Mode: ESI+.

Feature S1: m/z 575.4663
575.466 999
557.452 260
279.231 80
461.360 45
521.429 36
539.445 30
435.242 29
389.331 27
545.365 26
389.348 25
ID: Ion formula probably C36H63O5+. Eluted at 1.8 min.
Assigned peaks: m/z 279.231 C18H31O2+; m/z 461.360 C29H49O4+; m/z 539.445 C36H59O3+ (loss of 2 H2O); m/z 557.452 C36H61O4+ (loss of H2O); m/z 575.466 C36H63O5+ precursor

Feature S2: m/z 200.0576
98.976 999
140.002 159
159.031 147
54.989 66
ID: Likely calcium adduct ion: CaC7H14NO3+. Eluted at 3.4 min.

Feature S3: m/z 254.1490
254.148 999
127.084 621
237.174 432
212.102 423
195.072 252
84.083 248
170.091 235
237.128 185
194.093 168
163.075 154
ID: Mass differences fit C3H6 to 212.102. No formula scored well. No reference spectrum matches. Eluted at 3.5 min.

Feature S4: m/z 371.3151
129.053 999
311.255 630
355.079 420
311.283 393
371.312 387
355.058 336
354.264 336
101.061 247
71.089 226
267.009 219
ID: Ion formula probably C22H43O4+. Eluted at 2.4 min.

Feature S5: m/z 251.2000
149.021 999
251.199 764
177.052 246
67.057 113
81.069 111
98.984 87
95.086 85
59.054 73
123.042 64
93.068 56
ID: Ion formula probably C16H27O2+. The call may need more than this one scan. Much of the strong signal is not assigned to this ion. Eluted at 2.2 min.

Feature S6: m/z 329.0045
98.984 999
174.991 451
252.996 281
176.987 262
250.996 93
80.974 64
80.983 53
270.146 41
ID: Ion formula probably C9H19Cl3O4P+. The selected precursor is its M+2 isotope peak. Eluted at 2.4 min.

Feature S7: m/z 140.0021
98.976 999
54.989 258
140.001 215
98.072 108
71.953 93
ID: Likely inorganic or metal-containing ion. Eluted at 1.2 min.

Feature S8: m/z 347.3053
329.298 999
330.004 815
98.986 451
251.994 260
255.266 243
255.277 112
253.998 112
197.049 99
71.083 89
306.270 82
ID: Ion formula probably C22H39N2O+. A better scan would help confirm this. Eluted at 3.2 min.

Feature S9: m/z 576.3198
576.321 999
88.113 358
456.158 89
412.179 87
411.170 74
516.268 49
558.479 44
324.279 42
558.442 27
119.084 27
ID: Fragments with one fitting formula: 119.084 C9H11+, 88.113 C5H14N+. No formula scored well. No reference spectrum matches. Eluted at 2.1 min.

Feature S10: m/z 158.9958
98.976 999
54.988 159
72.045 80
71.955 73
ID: Likely inorganic or metal-containing ion. Eluted at 3.0 min.

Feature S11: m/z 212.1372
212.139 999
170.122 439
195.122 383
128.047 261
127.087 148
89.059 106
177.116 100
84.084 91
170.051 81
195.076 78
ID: Fragments with one fitting formula: 89.059 C4H9O2+. Possible markers: 89.059 (polyethylene glycol unit). No formula scored well. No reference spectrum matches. Eluted at 3.4 min.

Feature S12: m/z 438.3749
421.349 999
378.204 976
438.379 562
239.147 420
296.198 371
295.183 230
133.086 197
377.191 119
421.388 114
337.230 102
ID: C23H52NO6+; most likely C23H48O6 as [M+NH4]+. No structure assigned. Eluted at 2.2 min.

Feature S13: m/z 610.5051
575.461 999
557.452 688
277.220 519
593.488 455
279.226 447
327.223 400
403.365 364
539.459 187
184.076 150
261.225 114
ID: Ion formula probably C36H68NO6+. Another ion of the same compound would help confirm this. Eluted at 2.4 min.

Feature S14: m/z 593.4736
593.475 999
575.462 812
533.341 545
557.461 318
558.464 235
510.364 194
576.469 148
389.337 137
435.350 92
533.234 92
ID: Composition C36H65O6+; not identified further. A better scan would help confirm this. Eluted at 1.9 min.

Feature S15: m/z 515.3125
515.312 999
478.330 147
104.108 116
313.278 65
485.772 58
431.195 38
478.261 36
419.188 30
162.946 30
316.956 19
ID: Fragments with one fitting formula: 104.108 C5H14NO+. Possible markers: 104.108 (choline). No formula scored well. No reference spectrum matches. Eluted at 1.6 min.

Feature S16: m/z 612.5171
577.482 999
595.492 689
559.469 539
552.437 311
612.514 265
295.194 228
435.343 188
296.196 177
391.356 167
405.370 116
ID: C36H70NO6+; most likely C36H66O6 as [M+NH4]+. No structure assigned. Eluted at 2.2 min.
Assigned peaks: m/z 296.196 C17H28O4+•; m/z 391.356 C26H47O2+; m/z 405.370 C27H49O2+; m/z 552.437 C33H60O6+•; m/z 559.469 C36H63O4+ (loss of 2 H2O + NH3); m/z 577.482 C36H65O5+ (loss of H2O + NH3); m/z 595.492 C36H67O6+ (loss of NH3); m/z 612.514 C36H70NO6+ precursor

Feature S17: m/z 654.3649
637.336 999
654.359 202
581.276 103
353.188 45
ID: Mass differences fit NH3 to 637.336. Candidate ion formulas, none certain: C34H56NO9S+ (86% of fragment height); C37H52NO9+ (86% of fragment height). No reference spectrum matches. Eluted at 3.4 min.

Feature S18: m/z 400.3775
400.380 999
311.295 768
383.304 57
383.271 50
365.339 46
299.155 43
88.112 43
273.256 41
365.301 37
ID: Candidate ion formulas, none certain: C24H50NO3+ (33% of fragment height). The first would be C24H49NO3 as [M+H]+. Under C24H50NO3+: assigned ions: 365.339 C24H45O2+, 311.295 C20H39O2+, 88.112 C5H14N+. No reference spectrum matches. Eluted at 3.1 min.

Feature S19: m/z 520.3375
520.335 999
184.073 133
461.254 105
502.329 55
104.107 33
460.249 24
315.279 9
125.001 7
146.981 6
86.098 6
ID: A weak lead: LPC 18:2, C26H50NO7P, [M+H]+. Eluted at 1.5 min.
Assigned peaks: m/z 104.107 C5H14NO+; m/z 184.073 C5H15NO4P+; m/z 502.329 C26H49NO6P+ (loss of H2O); m/z 520.335 C26H51NO7P+ precursor

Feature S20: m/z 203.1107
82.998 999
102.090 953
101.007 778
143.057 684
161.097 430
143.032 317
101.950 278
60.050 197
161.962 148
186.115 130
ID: No formula scored well. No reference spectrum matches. Eluted at 3.6 min.

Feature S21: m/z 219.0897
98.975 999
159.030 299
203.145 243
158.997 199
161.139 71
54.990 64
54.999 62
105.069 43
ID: Likely metal adduct ion. Eluted at 3.1 min.

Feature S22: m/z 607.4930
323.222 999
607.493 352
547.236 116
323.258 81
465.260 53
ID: Candidate ion formulas, none certain: C37H67O6+ (59% of fragment height). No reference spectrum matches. Eluted at 3.2 min.

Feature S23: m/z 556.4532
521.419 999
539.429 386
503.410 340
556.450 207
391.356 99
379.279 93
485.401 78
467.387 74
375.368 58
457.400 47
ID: Ion formula probably C32H62NO6+. Eluted at 1.5 min.
Assigned peaks: m/z 391.356 C26H47O2+; m/z 457.400 C31H53O2+ (loss of CH9NO4); m/z 467.387 C32H51O2+ (loss of H11NO4); m/z 503.410 C32H55O4+ (loss of 2 H2O + NH3); m/z 521.419 C32H57O5+ (loss of H2O + NH3); m/z 539.429 C32H59O6+ (loss of NH3); m/z 556.450 C32H62NO6+ precursor
Candidates for C32H58O6 [M+NH4]+, with the chance of each: 0.34 13,20-dioxodotriacontanedioic acid, O=C(O)CCCCCCCCCCCC(=O)CCCCCCC(=O)CCCCCCCCCCCC(=O)O; 0.66 other

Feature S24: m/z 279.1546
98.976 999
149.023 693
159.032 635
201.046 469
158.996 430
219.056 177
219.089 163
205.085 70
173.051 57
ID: Likely calcium adduct ion: CaC10H27N2O4+. Eluted at 1.9 min.

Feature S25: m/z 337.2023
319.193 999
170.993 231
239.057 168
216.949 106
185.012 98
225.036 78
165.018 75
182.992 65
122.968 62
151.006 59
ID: Mass differences fit H2O to 319.193. Candidate ion formulas, none certain: C20H25N4O+ (20% of fragment height). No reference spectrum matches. Eluted at 1.8 min.

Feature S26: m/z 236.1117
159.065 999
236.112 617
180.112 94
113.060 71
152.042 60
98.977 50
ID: Likely triacetin, CC(=O)OCC(COC(C)=O)OC(C)=O or a close isomer (C9H14O6, [M+NH4]+). Eluted at 3.4 min.
Assigned peaks: m/z 113.060 C6H9O2+; m/z 159.065 C7H11O4+ (loss of C2H7NO2); m/z 236.112 C9H18NO6+ precursor
Candidates for C9H14O6 [M+NH4]+, with the chance of each: 0.39 triacetin, CC(=O)OCC(COC(C)=O)OC(C)=O; 0.61 other

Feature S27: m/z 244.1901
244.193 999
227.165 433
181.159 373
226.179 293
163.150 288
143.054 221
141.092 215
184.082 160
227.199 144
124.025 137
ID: Mass differences fit H2O to 226.179. Candidate ion formulas, none certain: C13H26NO3+ (45% of fragment height). The first would be C13H25NO3 as [M+H]+. Under C13H26NO3+: main product ions: 227.165 C13H23O3+, 226.179 C13H24NO2+, 181.159 C12H21O+, 141.092 C8H13O2+. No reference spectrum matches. Eluted at 3.3 min.

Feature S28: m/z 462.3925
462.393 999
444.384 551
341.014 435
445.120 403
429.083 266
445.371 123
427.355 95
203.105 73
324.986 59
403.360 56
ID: Composition C29H52NO3+; not identified further. Eluted at 4.1 min.

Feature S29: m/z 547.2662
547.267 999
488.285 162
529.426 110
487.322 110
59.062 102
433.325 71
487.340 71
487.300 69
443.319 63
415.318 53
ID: Ion formula probably C25H45N2O7P2+. Another ion of the same compound would help confirm this. Eluted at 2.1 min.

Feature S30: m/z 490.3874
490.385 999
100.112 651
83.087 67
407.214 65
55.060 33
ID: Ion formula probably C30H52NO4+. A better scan would help confirm this. Eluted at 3.5 min.
Assigned peaks: m/z 100.112 C6H14N+; m/z 490.385 C30H52NO4+ precursor

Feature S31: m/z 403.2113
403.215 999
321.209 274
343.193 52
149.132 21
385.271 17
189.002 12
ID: Fragments with one fitting formula: 149.132 C11H17+. Candidate ion formulas, none certain: C24H27N4O2+ (79% of fragment height). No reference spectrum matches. Eluted at 2.4 min.

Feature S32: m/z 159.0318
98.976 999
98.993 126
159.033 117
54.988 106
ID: Likely inorganic or metal-containing ion. Eluted at 1.2 min.

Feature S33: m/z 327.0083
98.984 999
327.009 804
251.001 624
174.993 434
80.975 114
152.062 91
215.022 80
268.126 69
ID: Ion formula probably C9H19Cl3O4P+. Eluted at 2.4 min.

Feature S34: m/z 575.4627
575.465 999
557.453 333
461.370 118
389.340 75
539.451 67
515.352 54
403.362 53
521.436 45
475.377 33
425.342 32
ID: Ion formula probably C36H63O5+. A better scan would help confirm this. Eluted at 2.5 min.
Assigned peaks: m/z 389.340 C26H45O2+; m/z 475.377 C30H51O4+; m/z 521.436 C36H57O2+ (loss of 3 H2O); m/z 557.453 C36H61O4+ (loss of H2O); m/z 575.465 C36H63O5+ precursor

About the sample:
Source: Homo sapiens
Material: plasma
Dataset: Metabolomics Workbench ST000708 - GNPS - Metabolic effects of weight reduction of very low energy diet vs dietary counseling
